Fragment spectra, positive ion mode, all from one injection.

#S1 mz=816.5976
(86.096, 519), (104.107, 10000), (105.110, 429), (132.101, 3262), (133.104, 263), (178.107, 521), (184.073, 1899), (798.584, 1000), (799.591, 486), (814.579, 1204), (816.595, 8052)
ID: By mass alone: 104.107 C5H14NO+, 86.096 C5H12N+. Possible markers: 104.107 (choline). No confident formula. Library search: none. RT = 19.8 min

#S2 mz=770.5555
(86.097, 492) <C5H12N+>, (104.107, 10000) <C5H14NO+>, (105.110, 334), (132.102, 3423) <C6H14NO2+>, (133.105, 203), (178.108, 561) <C7H16NO4+>, (184.073, 2917), (768.588, 527), (770.555, 5732) <precursor>
ID: Ion formula probably C46H76NO8+. RT = 19.8 min

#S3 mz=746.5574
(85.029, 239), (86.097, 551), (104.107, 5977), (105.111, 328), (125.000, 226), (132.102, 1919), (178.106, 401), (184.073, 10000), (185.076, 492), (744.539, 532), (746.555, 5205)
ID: By mass alone: 132.102 C6H14NO2+, 104.107 C5H14NO+, 86.097 C5H12N+. Possible markers: 104.107 (choline). No confident formula. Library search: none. RT = 19.8 min

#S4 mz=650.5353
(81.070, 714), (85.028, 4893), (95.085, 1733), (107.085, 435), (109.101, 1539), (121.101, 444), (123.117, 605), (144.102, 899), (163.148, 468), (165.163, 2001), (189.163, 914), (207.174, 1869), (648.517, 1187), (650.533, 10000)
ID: Ranked ion formulas (unconfirmed): C39H72NO6+ (95% of fragment height). Under C39H72NO6+: assigned ions: 207.174 C14H23O+, 189.163 C14H21+, 165.163 C12H21+, 163.148 C12H19+, 123.117 C9H15+, 121.101 C9H13+, 109.101 C8H13+, 107.085 C8H11+, 95.085 C7H11+, 85.028 C4H5O2+, 81.070 C6H9+. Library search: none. RT = 19.8 min

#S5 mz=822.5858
(73.029, 202), (86.097, 511) <C5H12N+>, (104.107, 10000) <C5H14NO+>, (105.110, 652), (132.102, 3782) <C6H14NO2+>, (133.105, 268), (178.107, 694) <C7H16NO4+>, (184.073, 1584), (494.347, 229), (544.363, 202), (820.570, 3943), (822.586, 7056) <precursor>
ID: Ion formula probably C50H80NO8+. RT = 19.9 min

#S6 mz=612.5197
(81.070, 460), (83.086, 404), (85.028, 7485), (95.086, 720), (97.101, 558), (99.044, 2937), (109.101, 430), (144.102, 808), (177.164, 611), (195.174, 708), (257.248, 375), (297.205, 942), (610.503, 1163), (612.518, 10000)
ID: Ranked ion formulas (unconfirmed): C36H70NO6+ (94% of fragment height). Under C36H70NO6+: fragment formulas: 297.205 C17H29O4+, 257.248 C16H33O2+, 195.174 C13H23O+, 177.164 C13H21+, 109.101 C8H13+, 99.044 C5H7O2+, 97.101 C7H13+, 95.086 C7H11+, 85.028 C4H5O2+, 83.086 C6H11+, 81.070 C6H9+. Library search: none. RT = 19.9 min

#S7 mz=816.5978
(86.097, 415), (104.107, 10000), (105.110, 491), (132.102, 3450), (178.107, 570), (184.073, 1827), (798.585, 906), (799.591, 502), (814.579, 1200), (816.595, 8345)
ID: By mass alone: 132.102 C6H14NO2+, 104.107 C5H14NO+. Possible markers: 104.107 (choline). No confident formula. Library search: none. RT = 19.9 min

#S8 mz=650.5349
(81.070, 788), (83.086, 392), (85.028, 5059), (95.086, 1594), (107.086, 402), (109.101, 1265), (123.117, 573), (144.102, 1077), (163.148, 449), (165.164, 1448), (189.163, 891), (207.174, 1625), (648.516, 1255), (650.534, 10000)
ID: Ranked ion formulas (unconfirmed): C39H72NO6+ (91% of fragment height). Under C39H72NO6+: main product ions: 207.174 C14H23O+, 189.163 C14H21+, 165.164 C12H21+, 163.148 C12H19+, 123.117 C9H15+, 109.101 C8H13+, 107.086 C8H11+, 95.086 C7H11+, 85.028 C4H5O2+, 83.086 C6H11+, 81.070 C6H9+. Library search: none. RT = 19.9 min

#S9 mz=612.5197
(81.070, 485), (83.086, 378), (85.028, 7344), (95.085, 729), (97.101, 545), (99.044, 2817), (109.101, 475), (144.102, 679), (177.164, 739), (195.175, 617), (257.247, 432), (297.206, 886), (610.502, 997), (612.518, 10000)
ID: Ranked ion formulas (unconfirmed): C36H70NO6+ (97% of fragment height). Under C36H70NO6+: main product ions: 297.206 C17H29O4+, 257.247 C16H33O2+, 195.175 C13H23O+, 177.164 C13H21+, 109.101 C8H13+, 99.044 C5H7O2+, 97.101 C7H13+, 95.085 C7H11+, 85.028 C4H5O2+, 83.086 C6H11+, 81.070 C6H9+. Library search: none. RT = 19.9 min

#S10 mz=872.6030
(86.097, 351) <C5H12N+>, (104.107, 7686) <C5H14NO+>, (105.110, 410), (132.101, 2793) <C6H14NO2+>, (178.107, 459) <C7H16NO4+>, (184.073, 203), (544.362, 237), (872.601, 10000) <precursor>
ID: Ion formula probably C54H82NO8+. RT = 19.9 min

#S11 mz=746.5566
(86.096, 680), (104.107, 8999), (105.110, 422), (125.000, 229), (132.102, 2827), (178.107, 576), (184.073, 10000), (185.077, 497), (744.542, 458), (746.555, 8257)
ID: By mass alone: 132.102 C6H14NO2+, 104.107 C5H14NO+, 86.096 C5H12N+. Possible markers: 104.107 (choline). No confident formula. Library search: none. RT = 19.9 min

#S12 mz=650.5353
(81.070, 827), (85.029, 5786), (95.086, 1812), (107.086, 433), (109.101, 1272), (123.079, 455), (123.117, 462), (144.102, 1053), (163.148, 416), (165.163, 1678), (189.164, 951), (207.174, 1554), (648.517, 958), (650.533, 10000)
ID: Ranked ion formulas (unconfirmed): C39H72NO6+ (96% of fragment height). Under C39H72NO6+: assigned ions: 207.174 C14H23O+, 189.164 C14H21+, 165.163 C12H21+, 163.148 C12H19+, 123.117 C9H15+, 123.079 C8H11O+, 109.101 C8H13+, 107.086 C8H11+, 95.086 C7H11+, 85.029 C4H5O2+, 81.070 C6H9+. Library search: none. RT = 19.9 min

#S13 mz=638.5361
(81.070, 1033) <C6H9+>, (85.028, 8242) <C4H5O2+>, (95.086, 1199) <C7H11+>, (99.044, 2144) <C5H7O2+>, (101.071, 2360), (109.101, 1022) <C8H13+>, (121.101, 630) <C9H13+>, (123.116, 771) <C9H15+>, (144.102, 1077) <C7H14NO2+>, (177.163, 788), (195.174, 637) <C13H23O+>, (297.207, 701) <C17H29O4+>, (636.519, 2198), (638.533, 10000) <precursor>
ID: Ion formula probably C38H72NO6+. RT = 19.9 min.
Candidates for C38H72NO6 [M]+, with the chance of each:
- CCCCCCCCC=CCCCCCCCC(=O)OCCCCCCCCCCCCC(=O)OC(CC(=O)O)C[N+](C)(C)C (in silico) (0.10)
- something else (0.90)

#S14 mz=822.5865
(86.097, 383) <C5H12N+>, (104.107, 9370) <C5H14NO+>, (105.110, 437), (132.102, 3188) <C6H14NO2+>, (133.105, 190), (178.107, 608) <C7H16NO4+>, (184.073, 792), (494.348, 284), (820.571, 2140), (822.586, 10000) <precursor>
ID: Ion formula probably C50H80NO8+. RT = 19.9 min

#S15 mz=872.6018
(86.096, 250), (104.107, 7505) <C5H14NO+>, (105.110, 387), (132.102, 2463) <C6H14NO2+>, (133.105, 171), (178.107, 385) <C7H16NO4+>, (544.363, 284), (872.602, 10000) <precursor>
ID: Ion formula probably C54H82NO8+. RT = 19.9 min

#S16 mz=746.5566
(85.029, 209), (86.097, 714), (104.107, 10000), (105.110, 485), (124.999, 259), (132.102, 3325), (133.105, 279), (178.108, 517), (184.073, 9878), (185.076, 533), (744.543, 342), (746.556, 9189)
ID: By mass alone: 132.102 C6H14NO2+, 104.107 C5H14NO+, 86.097 C5H12N+. Possible markers: 104.107 (choline). No confident formula. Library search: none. RT = 19.9 min

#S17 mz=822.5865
(86.097, 279), (104.107, 8486) <C5H14NO+>, (105.110, 431), (132.102, 2751) <C6H14NO2+>, (178.107, 501) <C7H16NO4+>, (184.073, 623), (494.348, 246), (820.571, 1619), (822.586, 10000) <precursor>
ID: Ion formula probably C50H80NO8+. RT = 19.9 min

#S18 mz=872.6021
(86.097, 242), (104.107, 7402) <C5H14NO+>, (105.110, 397), (132.102, 2494) <C6H14NO2+>, (133.105, 164), (178.107, 460) <C7H16NO4+>, (544.363, 347) <C32H50NO6+>, (872.602, 10000) <precursor>
ID: Ion formula probably C54H82NO8+. RT = 19.9 min

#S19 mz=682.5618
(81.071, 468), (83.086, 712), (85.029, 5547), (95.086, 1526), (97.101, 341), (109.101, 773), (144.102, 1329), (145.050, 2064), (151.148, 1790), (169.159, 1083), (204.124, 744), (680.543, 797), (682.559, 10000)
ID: By mass alone: 169.159 C11H21O+, 151.148 C11H19+, 145.050 C6H9O4+, 144.102 C7H14NO2+, 109.101 C8H13+, 97.101 C7H13+, 95.086 C7H11+, 85.029 C4H5O2+, 83.086 C6H11+, 81.071 C6H9+. No confident formula. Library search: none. RT = 19.9 min

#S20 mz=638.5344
(81.070, 657) <C6H9+>, (85.028, 8140) <C4H5O2+>, (95.085, 1017) <C7H11+>, (97.101, 640) <C7H13+>, (99.044, 2017) <C5H7O2+>, (101.071, 731), (109.101, 878) <C8H13+>, (121.101, 627) <C9H13+>, (123.116, 853) <C9H15+>, (144.102, 939) <C7H14NO2+>, (177.164, 648) <C13H21+>, (297.206, 751) <C17H29O4+>, (636.519, 1710), (638.532, 10000) <precursor>
ID: Ion formula probably C38H72NO6+. RT = 20.0 min.
Candidates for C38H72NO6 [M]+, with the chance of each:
- CCCCCCCCC=CCCCCCCCC(=O)OCCCCCCCCCCCCC(=O)OC(CC(=O)O)C[N+](C)(C)C (in silico) (0.10)
- something else (0.90)

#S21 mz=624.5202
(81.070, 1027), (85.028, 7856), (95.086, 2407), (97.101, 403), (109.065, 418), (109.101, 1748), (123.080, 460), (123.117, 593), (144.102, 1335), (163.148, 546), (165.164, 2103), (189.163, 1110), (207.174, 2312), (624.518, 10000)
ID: Ranked ion formulas (unconfirmed): C37H70NO6+ (97% of fragment height). Under C37H70NO6+: fragment formulas: 207.174 C14H23O+, 189.163 C14H21+, 165.164 C12H21+, 163.148 C12H19+, 123.117 C9H15+, 123.080 C8H11O+, 109.101 C8H13+, 109.065 C7H9O+, 97.101 C7H13+, 95.086 C7H11+, 85.028 C4H5O2+, 81.070 C6H9+. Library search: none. RT = 20.0 min

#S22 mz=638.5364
(81.070, 840) <C6H9+>, (83.086, 617) <C6H11+>, (85.028, 7646) <C4H5O2+>, (95.086, 885) <C7H11+>, (97.101, 639) <C7H13+>, (99.044, 1653) <C5H7O2+>, (101.071, 502), (109.102, 842) <C8H13+>, (123.117, 630) <C9H15+>, (144.102, 958) <C7H14NO2+>, (177.162, 536), (297.208, 564), (636.518, 1748), (638.533, 10000) <precursor>
ID: Ion formula probably C38H72NO6+. RT = 20.0 min.
Candidates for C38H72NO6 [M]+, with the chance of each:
- CCCCCCCCC=CCCCCCCCC(=O)OCCCCCCCCCCCCC(=O)OC(CC(=O)O)C[N+](C)(C)C (in silico) (0.10)
- something else (0.90)

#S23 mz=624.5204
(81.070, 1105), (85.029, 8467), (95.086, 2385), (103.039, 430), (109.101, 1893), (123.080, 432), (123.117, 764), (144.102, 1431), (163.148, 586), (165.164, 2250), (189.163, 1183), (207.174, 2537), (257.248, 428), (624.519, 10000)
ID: Ranked ion formulas (unconfirmed): C37H70NO6+ (97% of fragment height). Under C37H70NO6+: peaks explained: 257.248 C16H33O2+, 207.174 C14H23O+, 189.163 C14H21+, 165.164 C12H21+, 163.148 C12H19+, 123.117 C9H15+, 123.080 C8H11O+, 109.101 C8H13+, 103.039 C4H7O3+, 95.086 C7H11+, 85.029 C4H5O2+, 81.070 C6H9+. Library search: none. RT = 20.0 min

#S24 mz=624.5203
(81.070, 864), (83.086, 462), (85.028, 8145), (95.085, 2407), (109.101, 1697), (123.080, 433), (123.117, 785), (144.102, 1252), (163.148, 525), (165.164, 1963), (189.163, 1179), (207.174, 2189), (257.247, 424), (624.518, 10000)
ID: Ranked ion formulas (unconfirmed): C37H70NO6+ (97% of fragment height). Under C37H70NO6+: fragments: 257.247 C16H33O2+, 207.174 C14H23O+, 189.163 C14H21+, 165.164 C12H21+, 163.148 C12H19+, 123.117 C9H15+, 123.080 C8H11O+, 109.101 C8H13+, 95.085 C7H11+, 85.028 C4H5O2+, 83.086 C6H11+, 81.070 C6H9+. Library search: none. RT = 20.0 min

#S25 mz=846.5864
(86.097, 302), (104.107, 8628) <C5H14NO+>, (105.110, 363), (132.102, 3005) <C6H14NO2+>, (133.105, 177), (178.107, 495) <C7H16NO4+>, (184.073, 369), (518.348, 190), (846.585, 10000) <precursor>
ID: Ion formula probably C52H80NO8+. RT = 20.0 min

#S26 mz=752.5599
(81.070, 3403) <C6H9+>, (91.054, 2246) <C7H7+>, (93.070, 2101) <C7H9+>, (95.086, 2805) <C7H11+>, (109.101, 1782) <C8H13+>, (119.085, 2303) <C9H11+>, (184.073, 1893), (203.179, 1837) <C15H23+>, (361.274, 8823) <C23H37O3+>, (362.276, 2063), (392.292, 4778) <C20H43NO4P+>, (572.503, 2666) <C37H66NO3+ (loss of C6H13O4P)>, (611.537, 2019), (752.560, 10000) <precursor>
ID: Ion formula probably C43H79NO7P+. Class: Glycerophospholipids. RT = 20.0 min

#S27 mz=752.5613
(81.070, 4399) <C6H9+>, (91.055, 2490) <C7H7+>, (93.070, 2610) <C7H9+>, (95.086, 4387) <C7H11+>, (105.070, 2429) <C8H9+>, (109.101, 2379) <C8H13+>, (119.085, 2915) <C9H11+>, (121.101, 2412) <C9H13+>, (133.101, 2183) <C10H13+>, (294.316, 2334) <C20H40N+>, (361.273, 10000) <C23H37O3+>, (392.292, 4980) <C20H43NO4P+>, (572.504, 2803) <C37H66NO3+ (loss of C6H13O4P)>, (752.559, 9507) <precursor>
ID: Ion formula probably C43H79NO7P+. RT = 20.0 min

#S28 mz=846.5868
(86.096, 414) <C5H12N+>, (104.107, 9087) <C5H14NO+>, (105.110, 446), (132.102, 3003) <C6H14NO2+>, (133.104, 210), (178.107, 539) <C7H16NO4+>, (184.073, 473), (846.586, 10000) <precursor>
ID: Ion formula probably C52H80NO8+. RT = 20.0 min

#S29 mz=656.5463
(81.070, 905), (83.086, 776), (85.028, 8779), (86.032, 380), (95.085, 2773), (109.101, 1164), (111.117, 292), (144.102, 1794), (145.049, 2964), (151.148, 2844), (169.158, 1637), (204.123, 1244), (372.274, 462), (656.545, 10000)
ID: By mass alone: 151.148 C11H19+, 144.102 C7H14NO2+, 109.101 C8H13+, 95.085 C7H11+, 85.028 C4H5O2+, 83.086 C6H11+, 81.070 C6H9+. No confident formula. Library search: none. RT = 20.1 min

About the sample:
Species: Orbicella faveolata
MS platform: impact II
Study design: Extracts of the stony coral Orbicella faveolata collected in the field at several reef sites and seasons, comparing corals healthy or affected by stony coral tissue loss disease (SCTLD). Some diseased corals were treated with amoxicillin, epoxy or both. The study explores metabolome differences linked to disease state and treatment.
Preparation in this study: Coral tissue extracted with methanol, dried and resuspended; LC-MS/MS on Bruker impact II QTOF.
Treatment: amoxicillin and epoxy
Material: coral tissue extract
Setting: ECA
Health: healthy (SCTLD absent)
Time: Winter
Title: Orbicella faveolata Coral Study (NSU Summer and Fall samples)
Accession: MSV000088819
